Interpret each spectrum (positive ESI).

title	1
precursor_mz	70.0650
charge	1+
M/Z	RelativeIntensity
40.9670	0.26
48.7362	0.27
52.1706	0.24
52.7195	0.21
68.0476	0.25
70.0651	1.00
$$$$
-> Composition C4H8N+; not identified further. Another ion of the same compound would help confirm this. Some main peaks are unassigned, so the spectrum may be mixed. Observed at 138 s. Collision energy 50.

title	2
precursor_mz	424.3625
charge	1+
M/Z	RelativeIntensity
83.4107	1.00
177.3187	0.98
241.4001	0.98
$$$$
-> Tentative composition C22H50NO6+. A better scan would help confirm this. Some main peaks are unassigned, so the spectrum may be mixed. Observed at 138 s. Collision energy 50.

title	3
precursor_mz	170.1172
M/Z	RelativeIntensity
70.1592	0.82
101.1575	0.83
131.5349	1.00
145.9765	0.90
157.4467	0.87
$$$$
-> Tentative composition C9H16NO2+. A better scan would help confirm this. Some main peaks are unassigned, so the spectrum may be mixed. Observed at 136 s. Collision energy 50.

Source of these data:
MS platform: Thermo Orbitrap Exploris 240
Run type: blank
Data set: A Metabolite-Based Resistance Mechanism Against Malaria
